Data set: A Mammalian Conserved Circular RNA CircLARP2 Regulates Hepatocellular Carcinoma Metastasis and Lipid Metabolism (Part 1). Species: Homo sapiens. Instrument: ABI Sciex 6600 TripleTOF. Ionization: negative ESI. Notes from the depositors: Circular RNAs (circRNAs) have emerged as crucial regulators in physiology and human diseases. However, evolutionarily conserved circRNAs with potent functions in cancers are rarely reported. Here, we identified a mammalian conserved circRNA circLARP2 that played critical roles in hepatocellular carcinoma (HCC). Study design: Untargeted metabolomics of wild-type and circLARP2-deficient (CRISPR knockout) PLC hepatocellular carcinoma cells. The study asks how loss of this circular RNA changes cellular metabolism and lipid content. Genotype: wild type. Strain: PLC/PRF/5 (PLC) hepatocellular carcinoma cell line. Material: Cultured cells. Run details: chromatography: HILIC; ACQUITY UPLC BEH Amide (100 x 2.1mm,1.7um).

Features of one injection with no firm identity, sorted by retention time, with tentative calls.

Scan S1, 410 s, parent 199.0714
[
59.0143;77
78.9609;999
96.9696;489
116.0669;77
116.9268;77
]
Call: Reads as inorganic or metal-containing ion. The spectrum may be mixed.

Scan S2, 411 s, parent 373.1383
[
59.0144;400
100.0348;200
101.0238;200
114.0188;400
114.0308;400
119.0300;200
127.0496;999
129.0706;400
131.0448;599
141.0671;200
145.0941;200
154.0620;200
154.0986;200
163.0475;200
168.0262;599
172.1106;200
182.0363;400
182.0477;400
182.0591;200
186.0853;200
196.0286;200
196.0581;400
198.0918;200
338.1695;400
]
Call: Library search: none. Formula: undetermined. By mass alone: 114.0188 C4H4NO3-, 59.0144 C2H3O2-.

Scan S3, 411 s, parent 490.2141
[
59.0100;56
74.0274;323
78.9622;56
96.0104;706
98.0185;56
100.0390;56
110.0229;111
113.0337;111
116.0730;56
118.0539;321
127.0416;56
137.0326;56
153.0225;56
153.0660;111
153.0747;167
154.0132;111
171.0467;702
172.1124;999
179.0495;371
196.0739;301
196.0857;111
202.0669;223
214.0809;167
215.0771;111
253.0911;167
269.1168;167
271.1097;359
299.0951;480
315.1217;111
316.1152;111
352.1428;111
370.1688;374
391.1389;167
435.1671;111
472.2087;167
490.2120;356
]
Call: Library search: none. Formula: undetermined. By mass alone: 116.0730 C5H10NO2-, 96.0104 C4H2NO2-.

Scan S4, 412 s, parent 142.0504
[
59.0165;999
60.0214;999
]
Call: Ion C6H8NO3-, likely [M-H]- of C6H9NO3; structure open.

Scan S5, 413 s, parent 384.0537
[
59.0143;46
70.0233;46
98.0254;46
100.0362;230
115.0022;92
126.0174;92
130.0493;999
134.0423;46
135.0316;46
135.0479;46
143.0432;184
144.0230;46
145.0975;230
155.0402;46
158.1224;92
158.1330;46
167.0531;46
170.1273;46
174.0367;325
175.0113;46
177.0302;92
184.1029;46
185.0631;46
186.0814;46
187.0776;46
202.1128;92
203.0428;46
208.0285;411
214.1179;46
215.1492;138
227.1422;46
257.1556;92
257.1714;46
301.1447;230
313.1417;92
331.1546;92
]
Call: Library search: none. Formula: undetermined. By mass alone: 145.0975 C6H13N2O2-, 115.0022 C4H3O4-.

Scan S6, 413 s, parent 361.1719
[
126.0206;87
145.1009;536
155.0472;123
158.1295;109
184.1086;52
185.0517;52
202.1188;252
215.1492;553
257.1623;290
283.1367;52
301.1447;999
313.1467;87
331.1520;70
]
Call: Ion C14H25N4O7-, likely [M-H]- of C14H26N4O7; structure open.

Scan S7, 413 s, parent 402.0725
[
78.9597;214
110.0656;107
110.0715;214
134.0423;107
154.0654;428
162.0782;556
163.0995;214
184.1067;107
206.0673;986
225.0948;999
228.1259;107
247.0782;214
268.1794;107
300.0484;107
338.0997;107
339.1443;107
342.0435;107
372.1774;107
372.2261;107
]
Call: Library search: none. Formula: undetermined.

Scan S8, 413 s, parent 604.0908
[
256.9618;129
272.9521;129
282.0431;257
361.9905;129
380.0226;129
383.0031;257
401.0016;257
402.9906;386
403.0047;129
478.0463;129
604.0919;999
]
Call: Ion formula probably C18H28N3O16P2-. This scan alone may not settle the call.
